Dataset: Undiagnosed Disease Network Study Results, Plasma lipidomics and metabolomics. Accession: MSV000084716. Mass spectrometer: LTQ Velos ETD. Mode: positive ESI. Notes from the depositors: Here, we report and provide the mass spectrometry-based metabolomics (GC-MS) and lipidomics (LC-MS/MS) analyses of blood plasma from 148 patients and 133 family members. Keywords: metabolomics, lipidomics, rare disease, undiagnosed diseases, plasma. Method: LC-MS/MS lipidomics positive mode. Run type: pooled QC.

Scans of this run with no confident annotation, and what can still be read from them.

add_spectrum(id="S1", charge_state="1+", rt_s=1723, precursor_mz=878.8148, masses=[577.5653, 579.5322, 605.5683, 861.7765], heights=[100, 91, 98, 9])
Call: Tentative composition C55H108NO6+. This scan alone may not settle the call.

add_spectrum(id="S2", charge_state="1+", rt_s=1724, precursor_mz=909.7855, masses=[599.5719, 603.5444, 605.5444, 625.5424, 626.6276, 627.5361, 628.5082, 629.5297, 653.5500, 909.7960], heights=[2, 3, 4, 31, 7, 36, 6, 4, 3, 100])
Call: Ion formula C57H106NaO6+; adduct and structure open. This scan alone may not settle the call.

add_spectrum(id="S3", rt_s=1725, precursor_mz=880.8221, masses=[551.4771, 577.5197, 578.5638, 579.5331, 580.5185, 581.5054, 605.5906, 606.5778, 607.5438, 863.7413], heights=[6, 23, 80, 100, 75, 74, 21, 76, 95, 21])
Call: Tentative composition C55H108NO6+. The selected precursor is its M+2 isotope peak.

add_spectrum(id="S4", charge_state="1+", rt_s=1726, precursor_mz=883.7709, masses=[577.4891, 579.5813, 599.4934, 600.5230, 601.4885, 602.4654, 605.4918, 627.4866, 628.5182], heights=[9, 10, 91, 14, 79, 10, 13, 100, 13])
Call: Ion formula C55H104NaO6+; adduct and structure open. This scan alone may not settle the call.

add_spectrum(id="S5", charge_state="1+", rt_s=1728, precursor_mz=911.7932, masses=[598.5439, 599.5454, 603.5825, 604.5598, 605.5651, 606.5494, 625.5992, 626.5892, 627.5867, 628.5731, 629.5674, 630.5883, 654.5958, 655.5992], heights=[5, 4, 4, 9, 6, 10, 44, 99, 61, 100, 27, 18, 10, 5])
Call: Ion formula C57H106NaO6+; adduct and structure open. The selected precursor is its M+2 isotope peak.

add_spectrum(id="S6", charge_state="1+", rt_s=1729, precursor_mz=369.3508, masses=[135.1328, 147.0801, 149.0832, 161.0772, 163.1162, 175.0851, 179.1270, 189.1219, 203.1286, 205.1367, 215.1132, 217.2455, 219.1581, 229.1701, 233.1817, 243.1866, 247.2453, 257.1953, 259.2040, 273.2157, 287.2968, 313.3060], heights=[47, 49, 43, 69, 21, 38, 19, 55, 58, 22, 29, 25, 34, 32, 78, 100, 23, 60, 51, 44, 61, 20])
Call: Ion formula C27H45+; adduct and structure open. This scan alone may not settle the call. Much of the strong signal is not assigned to this ion.

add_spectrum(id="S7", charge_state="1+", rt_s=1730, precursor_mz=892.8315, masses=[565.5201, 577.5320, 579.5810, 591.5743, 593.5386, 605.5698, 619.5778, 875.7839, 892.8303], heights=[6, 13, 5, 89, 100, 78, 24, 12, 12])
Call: Tentative composition C56H110NO6+.

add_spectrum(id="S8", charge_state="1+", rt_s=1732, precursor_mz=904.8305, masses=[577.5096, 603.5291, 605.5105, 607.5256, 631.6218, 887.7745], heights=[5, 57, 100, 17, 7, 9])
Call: Ion formula C57H110NO6+; adduct and structure open. This scan alone may not settle the call.

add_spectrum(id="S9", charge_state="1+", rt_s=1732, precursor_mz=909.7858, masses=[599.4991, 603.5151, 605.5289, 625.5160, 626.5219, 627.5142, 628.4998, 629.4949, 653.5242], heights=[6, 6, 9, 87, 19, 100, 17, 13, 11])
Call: Ion formula C57H106NaO6+; adduct and structure open. This scan alone may not settle the call.

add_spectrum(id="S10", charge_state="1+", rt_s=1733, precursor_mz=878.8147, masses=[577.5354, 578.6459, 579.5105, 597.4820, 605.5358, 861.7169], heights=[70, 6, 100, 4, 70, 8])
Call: Ion formula C55H108NO6+; adduct and structure open. This scan alone may not settle the call.

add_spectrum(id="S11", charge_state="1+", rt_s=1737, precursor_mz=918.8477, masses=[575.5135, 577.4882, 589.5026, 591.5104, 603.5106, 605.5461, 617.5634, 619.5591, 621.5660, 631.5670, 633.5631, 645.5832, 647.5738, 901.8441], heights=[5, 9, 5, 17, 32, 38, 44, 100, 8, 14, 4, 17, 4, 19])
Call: Ion formula C58H112NO6+; adduct and structure open.

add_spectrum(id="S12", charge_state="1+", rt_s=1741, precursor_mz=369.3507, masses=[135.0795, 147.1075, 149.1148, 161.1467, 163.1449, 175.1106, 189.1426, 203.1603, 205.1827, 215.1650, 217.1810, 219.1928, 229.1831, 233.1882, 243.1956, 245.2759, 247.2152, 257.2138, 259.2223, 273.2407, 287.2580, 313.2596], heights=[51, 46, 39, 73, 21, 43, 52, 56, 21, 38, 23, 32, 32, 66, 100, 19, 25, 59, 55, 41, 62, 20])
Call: Ion formula C27H45+; adduct and structure open. This scan alone may not settle the call. Much of the strong signal is not assigned to this ion.

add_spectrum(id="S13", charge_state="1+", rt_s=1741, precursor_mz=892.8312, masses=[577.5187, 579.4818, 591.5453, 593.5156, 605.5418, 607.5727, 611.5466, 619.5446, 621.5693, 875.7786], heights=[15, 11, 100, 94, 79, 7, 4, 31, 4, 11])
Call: Ion formula C56H110NO6+; adduct and structure open. This scan alone may not settle the call.

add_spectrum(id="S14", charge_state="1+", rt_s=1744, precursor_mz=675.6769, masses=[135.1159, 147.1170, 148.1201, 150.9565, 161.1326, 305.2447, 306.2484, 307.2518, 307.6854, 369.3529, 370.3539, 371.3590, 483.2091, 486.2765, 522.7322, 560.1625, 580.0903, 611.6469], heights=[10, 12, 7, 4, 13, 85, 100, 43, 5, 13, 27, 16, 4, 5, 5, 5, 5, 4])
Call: Fragments with one fitting formula: 161.1326 C12H17+, 147.1170 C11H15+.

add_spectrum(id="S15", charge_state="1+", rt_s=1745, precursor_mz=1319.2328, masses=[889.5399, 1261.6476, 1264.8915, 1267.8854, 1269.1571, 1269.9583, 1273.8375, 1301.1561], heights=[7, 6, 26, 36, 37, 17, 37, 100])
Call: Tentative composition C90H160NO4+. Another ion of the same compound would help confirm this. Much of the strong signal is not assigned to this ion.

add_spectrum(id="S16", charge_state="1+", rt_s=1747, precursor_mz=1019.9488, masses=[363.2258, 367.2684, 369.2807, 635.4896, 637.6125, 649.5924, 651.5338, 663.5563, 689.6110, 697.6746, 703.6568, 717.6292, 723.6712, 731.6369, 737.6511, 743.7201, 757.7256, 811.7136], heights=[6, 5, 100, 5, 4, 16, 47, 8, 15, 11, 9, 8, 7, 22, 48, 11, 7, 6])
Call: Tentative composition C72H123O2+. This scan alone may not settle the call. Much of the strong signal is not assigned to this ion.

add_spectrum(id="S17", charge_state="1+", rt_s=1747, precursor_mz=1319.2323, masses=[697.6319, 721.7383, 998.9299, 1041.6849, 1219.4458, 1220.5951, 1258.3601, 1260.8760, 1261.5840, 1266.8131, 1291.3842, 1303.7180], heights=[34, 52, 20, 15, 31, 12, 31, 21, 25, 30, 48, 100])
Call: Tentative composition C90H160NO4+. Another ion of the same compound would help confirm this. Much of the strong signal is not assigned to this ion.

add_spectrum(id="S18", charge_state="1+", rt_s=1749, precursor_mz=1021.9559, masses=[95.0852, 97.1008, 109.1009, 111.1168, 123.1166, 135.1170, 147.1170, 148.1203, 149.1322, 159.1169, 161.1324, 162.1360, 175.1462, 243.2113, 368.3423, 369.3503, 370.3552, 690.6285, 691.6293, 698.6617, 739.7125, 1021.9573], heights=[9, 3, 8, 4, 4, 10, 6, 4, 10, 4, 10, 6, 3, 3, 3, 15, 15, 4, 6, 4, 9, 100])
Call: Fragments with one fitting formula: 161.1324 C12H17+, 159.1169 C12H15+, 149.1322 C11H17+, 147.1170 C11H15+, 135.1170 C10H15+, 123.1166 C9H15+, 111.1168 C8H15+, 109.1009 C8H13+, 97.1008 C7H13+, 95.0852 C7H11+.

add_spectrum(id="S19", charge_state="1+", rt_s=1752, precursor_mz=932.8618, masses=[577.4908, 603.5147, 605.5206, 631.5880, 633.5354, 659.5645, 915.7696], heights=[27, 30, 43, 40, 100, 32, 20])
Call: Tentative composition C59H114NO6+. Much of the strong signal is not assigned to this ion.

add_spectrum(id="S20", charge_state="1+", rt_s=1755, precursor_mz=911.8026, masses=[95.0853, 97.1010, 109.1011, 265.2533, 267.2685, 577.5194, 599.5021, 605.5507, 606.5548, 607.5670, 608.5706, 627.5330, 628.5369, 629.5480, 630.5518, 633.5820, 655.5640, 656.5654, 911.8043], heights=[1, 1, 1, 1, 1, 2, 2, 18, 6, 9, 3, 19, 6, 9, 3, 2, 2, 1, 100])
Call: Ion C57H108NaO6+, likely [M+Na]+ of C57H108O6; structure open. Class: Glycerolipids. Estimated probability 0.87.
Peaks:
  m/z 911.8043 C57H108NaO6+ (precursor)
  m/z 655.5640 C41H76NaO4+
  m/z 633.5820 C41H77O4+
  m/z 627.5330 C39H72NaO4+
  m/z 607.5670 C39H75O4+
  m/z 605.5507 C39H73O4+
  m/z 599.5021 C37H68NaO4+
  m/z 577.5194 C37H69O4+
  m/z 267.2685 C18H35O+
  m/z 265.2533 C18H33O+
  m/z 109.1011 C8H13+
  m/z 97.1010 C7H13+
  m/z 95.0853 C7H11+

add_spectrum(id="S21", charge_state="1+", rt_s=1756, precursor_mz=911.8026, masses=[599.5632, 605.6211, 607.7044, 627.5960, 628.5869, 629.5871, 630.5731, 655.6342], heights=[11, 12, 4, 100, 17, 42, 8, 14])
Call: Ion formula C57H108NaO6+; adduct and structure open. This scan alone may not settle the call.

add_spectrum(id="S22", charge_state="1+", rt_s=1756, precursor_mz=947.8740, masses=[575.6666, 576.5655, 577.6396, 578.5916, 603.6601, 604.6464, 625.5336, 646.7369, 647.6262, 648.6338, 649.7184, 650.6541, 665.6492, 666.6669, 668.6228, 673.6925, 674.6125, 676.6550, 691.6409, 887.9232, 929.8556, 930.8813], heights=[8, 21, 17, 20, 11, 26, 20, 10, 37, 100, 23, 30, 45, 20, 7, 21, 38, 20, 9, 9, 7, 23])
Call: Tentative composition C59H115N2O6+. This scan alone may not settle the call.
